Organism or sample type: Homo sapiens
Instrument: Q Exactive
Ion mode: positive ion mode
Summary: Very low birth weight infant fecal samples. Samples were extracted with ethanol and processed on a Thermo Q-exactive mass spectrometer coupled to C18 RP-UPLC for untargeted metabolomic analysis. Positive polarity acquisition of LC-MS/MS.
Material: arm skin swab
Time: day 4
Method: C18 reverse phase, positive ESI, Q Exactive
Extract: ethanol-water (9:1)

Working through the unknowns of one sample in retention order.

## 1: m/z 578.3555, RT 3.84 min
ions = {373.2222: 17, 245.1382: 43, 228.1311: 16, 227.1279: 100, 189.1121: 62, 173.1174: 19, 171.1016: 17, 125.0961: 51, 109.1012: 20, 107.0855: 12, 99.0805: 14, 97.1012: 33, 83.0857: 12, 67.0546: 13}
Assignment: Fragments with one fitting formula: 109.1012 C8H13+, 97.1012 C7H13+, 67.0546 C5H7+.

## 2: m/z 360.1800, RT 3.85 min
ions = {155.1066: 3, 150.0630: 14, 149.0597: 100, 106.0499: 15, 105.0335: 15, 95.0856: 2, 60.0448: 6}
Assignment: Tentative composition C20H26NO5+.

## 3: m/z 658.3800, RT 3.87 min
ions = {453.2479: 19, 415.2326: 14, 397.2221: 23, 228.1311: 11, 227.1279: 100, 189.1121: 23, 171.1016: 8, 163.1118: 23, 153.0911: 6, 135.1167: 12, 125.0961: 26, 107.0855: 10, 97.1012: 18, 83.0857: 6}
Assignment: Ion C33H56NO12+, likely [M+NH4]+ of C33H52O12; structure open. This scan alone may not settle the call.

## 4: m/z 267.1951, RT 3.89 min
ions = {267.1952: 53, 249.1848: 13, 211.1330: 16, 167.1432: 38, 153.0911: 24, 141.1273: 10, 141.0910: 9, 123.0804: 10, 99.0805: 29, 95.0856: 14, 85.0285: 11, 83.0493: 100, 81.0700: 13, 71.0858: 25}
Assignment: Neutral losses: H2O to 249.1848, C4H8 to 211.1330. Tentative composition C16H27O3+.

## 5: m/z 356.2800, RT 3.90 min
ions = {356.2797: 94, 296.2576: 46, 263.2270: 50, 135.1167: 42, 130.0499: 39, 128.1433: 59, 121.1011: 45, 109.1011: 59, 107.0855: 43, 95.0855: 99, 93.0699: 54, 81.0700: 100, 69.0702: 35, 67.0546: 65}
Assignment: Neutral losses: C2H4O2 to 296.2576. Tentative composition C20H38NO4+.

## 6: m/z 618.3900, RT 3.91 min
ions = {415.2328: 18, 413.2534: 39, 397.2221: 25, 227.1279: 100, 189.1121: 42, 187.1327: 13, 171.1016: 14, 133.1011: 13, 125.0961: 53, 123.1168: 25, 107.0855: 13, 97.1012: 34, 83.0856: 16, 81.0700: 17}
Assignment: Tentative composition C31H56NO11+.

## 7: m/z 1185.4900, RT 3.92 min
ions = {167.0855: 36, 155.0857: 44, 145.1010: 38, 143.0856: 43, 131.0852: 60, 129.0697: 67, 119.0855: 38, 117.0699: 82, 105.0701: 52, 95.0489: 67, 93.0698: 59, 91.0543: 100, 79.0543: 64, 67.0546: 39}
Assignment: Fragments with one fitting formula: 129.0697 C10H9+, 117.0699 C9H9+, 91.0543 C7H7+.

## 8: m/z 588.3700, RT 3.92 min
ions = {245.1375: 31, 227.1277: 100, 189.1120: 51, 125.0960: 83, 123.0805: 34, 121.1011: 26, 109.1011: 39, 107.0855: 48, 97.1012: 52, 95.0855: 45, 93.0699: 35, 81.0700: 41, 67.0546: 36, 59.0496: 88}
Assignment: Ion C30H54NO10+, likely [M+NH4]+ of C30H50O10; structure open.

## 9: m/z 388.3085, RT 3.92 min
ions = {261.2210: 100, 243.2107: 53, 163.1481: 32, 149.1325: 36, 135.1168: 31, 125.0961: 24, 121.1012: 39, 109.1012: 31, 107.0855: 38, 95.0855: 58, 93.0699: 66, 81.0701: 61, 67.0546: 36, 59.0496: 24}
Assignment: Ion C21H42NO5+, likely [M+NH4]+ of C21H38O5; structure open. This scan alone may not settle the call.

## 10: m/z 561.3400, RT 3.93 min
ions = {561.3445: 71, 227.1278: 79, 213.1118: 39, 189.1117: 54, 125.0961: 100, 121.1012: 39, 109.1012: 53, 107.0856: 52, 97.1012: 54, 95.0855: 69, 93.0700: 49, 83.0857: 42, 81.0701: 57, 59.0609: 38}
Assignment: Ion C30H50NaO8+, likely [M+Na]+ of C30H50O8; structure open. This scan alone may not settle the call.

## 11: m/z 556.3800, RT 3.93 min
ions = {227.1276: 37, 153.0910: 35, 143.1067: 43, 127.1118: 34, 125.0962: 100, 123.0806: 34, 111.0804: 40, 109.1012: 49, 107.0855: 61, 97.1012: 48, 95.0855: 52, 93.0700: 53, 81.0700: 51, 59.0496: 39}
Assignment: Fragments with one fitting formula: 107.0855 C8H11+, 95.0855 C7H11+, 93.0700 C7H9+. Candidate ion formulas, none certain: C30H54NO8+ 0.15; C37H50NO3+ 0.14.

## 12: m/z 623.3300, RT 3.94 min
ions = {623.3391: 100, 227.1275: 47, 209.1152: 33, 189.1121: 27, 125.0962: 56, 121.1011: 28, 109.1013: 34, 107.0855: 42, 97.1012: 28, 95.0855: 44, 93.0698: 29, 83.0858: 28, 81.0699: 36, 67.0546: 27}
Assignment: Fragments with one fitting formula: 107.0855 C8H11+, 95.0855 C7H11+, 81.0699 C6H9+.

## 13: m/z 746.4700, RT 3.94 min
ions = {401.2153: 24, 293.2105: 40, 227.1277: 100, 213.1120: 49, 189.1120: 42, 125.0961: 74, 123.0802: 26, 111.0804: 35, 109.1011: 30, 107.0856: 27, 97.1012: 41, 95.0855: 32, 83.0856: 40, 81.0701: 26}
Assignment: Fragments with one fitting formula: 97.1012 C7H13+, 95.0855 C7H11+, 83.0856 C6H11+. Candidate ion formulas, none certain: C38H68NO13+ 0.12.

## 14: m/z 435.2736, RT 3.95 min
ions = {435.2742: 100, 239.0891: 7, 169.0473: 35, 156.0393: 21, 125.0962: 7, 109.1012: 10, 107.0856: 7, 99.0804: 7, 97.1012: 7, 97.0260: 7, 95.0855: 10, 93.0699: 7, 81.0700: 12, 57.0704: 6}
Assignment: Tentative composition C23H40NaO6+. Another ion of the same compound would help confirm this.

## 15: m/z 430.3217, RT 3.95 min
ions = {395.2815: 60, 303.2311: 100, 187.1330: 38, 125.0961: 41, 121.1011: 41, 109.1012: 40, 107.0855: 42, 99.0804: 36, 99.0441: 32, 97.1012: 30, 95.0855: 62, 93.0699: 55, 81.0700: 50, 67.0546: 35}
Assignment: Fragments with one fitting formula: 95.0855 C7H11+, 93.0699 C7H9+, 81.0700 C6H9+.

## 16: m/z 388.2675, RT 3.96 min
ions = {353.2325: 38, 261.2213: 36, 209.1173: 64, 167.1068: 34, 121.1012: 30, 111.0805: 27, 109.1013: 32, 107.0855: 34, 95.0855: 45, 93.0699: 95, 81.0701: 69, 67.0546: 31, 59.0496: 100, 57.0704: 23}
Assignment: Neutral losses: H2O + NH3 to 353.2325. Ion C20H38NO6+, likely [M+NH4]+ of C20H34O6; structure open.
Chance of each structure for C20H34O6 [M+NH4]+: C=C1CC(C)C(O)C(C)C(O)C(C)C(=O)OC(C)C(C)C(O)C(C)C1=O 0.11 | CCC1OC(=O)C(C)C(=O)C(C)C(O)C(C)CCC(=O)C(C)C(O)C1C 0.07 | not listed 0.82

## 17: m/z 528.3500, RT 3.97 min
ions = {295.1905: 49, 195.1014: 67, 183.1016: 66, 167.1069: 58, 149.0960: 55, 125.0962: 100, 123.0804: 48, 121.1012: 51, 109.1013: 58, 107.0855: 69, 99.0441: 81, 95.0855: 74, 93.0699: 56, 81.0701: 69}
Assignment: Ion C28H50NO8+, likely [M+NH4]+ of C28H46O8; structure open.

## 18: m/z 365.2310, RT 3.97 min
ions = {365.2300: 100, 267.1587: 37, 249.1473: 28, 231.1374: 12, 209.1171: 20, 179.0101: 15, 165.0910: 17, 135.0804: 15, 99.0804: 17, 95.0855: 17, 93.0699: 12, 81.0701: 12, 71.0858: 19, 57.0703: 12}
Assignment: Tentative composition C21H33O5+. This scan alone may not settle the call.

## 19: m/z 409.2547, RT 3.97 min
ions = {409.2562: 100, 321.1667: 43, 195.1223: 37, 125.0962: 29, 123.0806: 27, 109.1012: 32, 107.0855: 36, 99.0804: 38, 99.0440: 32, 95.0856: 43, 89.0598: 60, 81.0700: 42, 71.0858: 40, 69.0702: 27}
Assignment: Tentative composition C21H38NaO6+. Another ion of the same compound would help confirm this.

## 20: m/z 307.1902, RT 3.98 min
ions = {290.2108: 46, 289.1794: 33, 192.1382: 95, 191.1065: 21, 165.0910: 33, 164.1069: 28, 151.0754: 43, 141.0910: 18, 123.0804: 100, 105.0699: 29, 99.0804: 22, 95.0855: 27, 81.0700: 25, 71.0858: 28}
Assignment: Neutral losses: H2O to 289.1794. Ion formula C18H27O4+; adduct and structure open. This scan alone may not settle the call.

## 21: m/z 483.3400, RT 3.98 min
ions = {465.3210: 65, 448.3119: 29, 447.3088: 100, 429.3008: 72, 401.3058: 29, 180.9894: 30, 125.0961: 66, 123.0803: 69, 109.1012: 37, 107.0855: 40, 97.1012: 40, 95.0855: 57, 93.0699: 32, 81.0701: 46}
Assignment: Fragments with one fitting formula: 107.0855 C8H11+, 95.0855 C7H11+, 81.0701 C6H9+.

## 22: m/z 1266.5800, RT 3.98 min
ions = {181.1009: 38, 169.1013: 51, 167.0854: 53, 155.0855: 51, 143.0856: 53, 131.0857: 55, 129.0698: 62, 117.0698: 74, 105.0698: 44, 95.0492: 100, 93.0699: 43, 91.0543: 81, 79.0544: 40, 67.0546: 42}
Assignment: Fragments with one fitting formula: 129.0698 C10H9+, 117.0698 C9H9+, 91.0543 C7H7+.

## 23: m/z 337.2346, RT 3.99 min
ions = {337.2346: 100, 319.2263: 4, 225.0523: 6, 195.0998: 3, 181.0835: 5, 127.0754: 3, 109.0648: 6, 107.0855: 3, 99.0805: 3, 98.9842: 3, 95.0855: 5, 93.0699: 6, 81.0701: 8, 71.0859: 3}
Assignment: Tentative composition C20H33O4+. This scan alone may not settle the call.

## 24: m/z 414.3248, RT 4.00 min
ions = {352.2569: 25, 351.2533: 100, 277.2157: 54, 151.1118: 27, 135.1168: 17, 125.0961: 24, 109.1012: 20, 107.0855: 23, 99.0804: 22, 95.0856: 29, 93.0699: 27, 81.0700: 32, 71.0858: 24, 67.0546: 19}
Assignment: Fragments with one fitting formula: 95.0856 C7H11+, 93.0699 C7H9+, 81.0700 C6H9+.

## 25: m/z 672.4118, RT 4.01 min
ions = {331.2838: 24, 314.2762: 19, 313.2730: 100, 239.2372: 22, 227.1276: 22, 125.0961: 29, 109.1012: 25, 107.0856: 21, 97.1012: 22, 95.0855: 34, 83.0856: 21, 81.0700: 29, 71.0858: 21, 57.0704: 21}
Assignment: Ion C31H62NO14+, likely [M+NH4]+ of C31H58O14; structure open. Likely class: Glycerolipids.

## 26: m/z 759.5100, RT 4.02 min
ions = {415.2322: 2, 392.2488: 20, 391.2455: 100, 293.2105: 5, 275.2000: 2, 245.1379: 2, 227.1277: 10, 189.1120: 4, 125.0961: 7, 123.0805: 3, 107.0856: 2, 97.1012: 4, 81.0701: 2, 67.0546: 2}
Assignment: Candidate ion formulas, none certain: C37H75O15+ 0.20.

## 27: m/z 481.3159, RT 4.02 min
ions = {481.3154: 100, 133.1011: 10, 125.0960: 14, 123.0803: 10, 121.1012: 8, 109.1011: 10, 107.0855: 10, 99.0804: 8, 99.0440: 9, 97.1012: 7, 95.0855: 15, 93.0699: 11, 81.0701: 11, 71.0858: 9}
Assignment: Ion formula C27H45O7+; adduct and structure open. This scan alone may not settle the call.

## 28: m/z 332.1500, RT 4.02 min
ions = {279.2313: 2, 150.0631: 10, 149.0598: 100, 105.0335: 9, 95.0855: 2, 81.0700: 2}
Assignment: Tentatively Diethylene glycol dibenzoate, O=C(OCCOCCOC(=O)c1ccccc1)c1ccccc1 (C18H18O5, [M+NH4]+). Likely class: Benzene and substituted derivatives.
Chance of each structure for C18H18O5 [M+NH4]+: Diethylene glycol dibenzoate, O=C(OCCOCCOC(=O)c1ccccc1)c1ccccc1 0.69 | not listed 0.31

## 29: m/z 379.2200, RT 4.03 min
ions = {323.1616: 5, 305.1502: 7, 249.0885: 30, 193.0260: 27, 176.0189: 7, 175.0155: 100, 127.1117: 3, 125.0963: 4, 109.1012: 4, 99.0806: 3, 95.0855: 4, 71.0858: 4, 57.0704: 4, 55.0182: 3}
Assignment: No confident match or formula.
